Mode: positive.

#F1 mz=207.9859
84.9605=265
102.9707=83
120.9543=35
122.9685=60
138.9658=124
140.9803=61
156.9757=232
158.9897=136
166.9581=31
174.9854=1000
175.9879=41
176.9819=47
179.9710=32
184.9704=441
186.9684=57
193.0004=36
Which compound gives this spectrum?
Reads as inorganic or metal-containing ion. (p = 0.80). RT 4.3 min.

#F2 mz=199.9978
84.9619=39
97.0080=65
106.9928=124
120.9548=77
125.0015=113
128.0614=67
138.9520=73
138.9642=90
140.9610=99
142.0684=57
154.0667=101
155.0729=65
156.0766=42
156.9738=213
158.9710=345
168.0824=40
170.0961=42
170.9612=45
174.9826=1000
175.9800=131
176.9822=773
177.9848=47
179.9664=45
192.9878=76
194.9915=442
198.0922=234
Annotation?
Reads as inorganic or metal-containing ion. (p = 0.80). RT 5.1 min.

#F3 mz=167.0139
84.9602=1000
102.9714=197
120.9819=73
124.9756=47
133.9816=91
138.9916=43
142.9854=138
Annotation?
Reads as inorganic or metal-containing ion. (p = 0.80). RT 4.6 min.

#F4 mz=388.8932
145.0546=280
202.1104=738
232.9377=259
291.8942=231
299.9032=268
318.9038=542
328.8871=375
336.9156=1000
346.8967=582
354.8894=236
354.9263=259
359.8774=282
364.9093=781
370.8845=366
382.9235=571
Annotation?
Reads as inorganic or metal-containing ion. (p = 0.80). RT 4.2 min.

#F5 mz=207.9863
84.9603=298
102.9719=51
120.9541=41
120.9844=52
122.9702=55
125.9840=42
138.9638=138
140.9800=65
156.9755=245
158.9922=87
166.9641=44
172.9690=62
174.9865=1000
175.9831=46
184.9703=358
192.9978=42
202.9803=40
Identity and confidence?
Reads as inorganic or metal-containing ion. (p = 0.80). RT 4.9 min.

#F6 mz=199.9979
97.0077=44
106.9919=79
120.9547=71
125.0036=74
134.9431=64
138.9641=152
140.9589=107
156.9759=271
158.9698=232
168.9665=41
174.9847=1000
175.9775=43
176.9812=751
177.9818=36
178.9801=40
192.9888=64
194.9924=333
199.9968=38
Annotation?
Reads as inorganic or metal-containing ion. (p = 0.80). RT 4.5 min.

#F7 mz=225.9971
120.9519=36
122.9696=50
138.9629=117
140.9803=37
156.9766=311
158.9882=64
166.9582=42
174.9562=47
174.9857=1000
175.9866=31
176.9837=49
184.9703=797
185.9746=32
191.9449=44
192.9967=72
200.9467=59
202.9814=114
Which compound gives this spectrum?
Reads as inorganic or metal-containing ion. (p = 0.80). RT 4.1 min.

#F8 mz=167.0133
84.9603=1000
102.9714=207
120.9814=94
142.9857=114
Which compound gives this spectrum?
Reads as inorganic or metal-containing ion. (p = 0.80). RT 4.2 min.

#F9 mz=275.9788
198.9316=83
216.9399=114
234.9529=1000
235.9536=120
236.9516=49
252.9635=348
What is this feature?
Reads as inorganic or metal-containing ion. (p = 0.80). RT 5.1 min.

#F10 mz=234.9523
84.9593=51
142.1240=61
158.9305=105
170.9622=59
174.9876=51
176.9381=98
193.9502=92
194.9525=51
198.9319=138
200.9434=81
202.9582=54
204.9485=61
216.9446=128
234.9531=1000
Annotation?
Reads as inorganic or metal-containing ion. (p = 0.80). RT 4.3 min.

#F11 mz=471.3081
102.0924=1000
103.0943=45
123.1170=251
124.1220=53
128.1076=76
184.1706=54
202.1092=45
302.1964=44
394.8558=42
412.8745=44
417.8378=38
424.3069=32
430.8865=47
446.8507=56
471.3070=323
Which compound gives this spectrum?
Fragments: 302.1964 C15H28NO5+, 202.1092 C9H16NO4+, 184.1706 C11H22NO+, 128.1076 C7H14NO+, 123.1170 C9H15+, 102.0924 C5H12NO+. Likely formula C24H42N2O7 ([M+H]+, ion C24H43N2O7+). (p = 0.78). RT 4.7 min.

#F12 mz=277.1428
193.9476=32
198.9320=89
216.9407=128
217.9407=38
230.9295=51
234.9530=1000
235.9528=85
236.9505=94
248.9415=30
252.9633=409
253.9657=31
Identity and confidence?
Reads as inorganic or metal-containing ion. (p = 0.80). RT 5.0 min.

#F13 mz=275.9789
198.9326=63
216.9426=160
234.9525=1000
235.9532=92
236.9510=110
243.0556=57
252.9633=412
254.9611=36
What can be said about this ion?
Reads as inorganic or metal-containing ion. (p = 0.80). RT 4.4 min.

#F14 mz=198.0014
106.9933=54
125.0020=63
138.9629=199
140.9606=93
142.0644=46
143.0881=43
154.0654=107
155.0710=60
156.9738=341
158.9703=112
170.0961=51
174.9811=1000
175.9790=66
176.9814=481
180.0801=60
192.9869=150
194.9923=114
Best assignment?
Reads as inorganic or metal-containing ion. (p = 0.80). RT 5.1 min.

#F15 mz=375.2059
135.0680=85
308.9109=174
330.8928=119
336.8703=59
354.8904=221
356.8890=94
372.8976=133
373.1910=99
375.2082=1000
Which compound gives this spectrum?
Tentative composition C24H27N2O2+. This scan alone may not settle the call. RT 4.7 min.

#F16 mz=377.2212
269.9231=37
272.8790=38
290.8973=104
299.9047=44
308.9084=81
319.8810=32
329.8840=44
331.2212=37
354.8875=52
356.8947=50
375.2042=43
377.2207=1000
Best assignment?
Tentative composition C22H30N2NaO2+. This scan alone may not settle the call. RT 5.1 min.

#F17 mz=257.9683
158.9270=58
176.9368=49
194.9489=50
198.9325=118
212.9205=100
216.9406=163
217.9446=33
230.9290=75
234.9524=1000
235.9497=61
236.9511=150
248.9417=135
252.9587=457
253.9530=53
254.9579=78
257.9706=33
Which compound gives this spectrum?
Reads as inorganic or metal-containing ion. (p = 0.80). RT 4.3 min.

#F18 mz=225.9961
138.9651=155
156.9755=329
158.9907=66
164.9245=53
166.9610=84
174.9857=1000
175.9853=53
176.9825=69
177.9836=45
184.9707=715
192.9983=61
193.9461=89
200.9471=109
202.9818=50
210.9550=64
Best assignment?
Reads as inorganic or metal-containing ion. (p = 0.80). RT 4.6 min.

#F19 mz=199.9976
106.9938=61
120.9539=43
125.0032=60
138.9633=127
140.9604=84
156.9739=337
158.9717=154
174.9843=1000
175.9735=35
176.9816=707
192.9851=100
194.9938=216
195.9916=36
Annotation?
Reads as inorganic or metal-containing ion. (p = 0.80). RT 4.1 min.

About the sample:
Species: Mus musculus
Mass spectrometer: impact
Preparation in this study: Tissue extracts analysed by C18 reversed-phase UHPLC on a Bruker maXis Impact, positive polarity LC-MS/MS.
Run details: material: cervix; method: C18 RP-UHPLC positive maXis Impact; treatment: GBS colonization
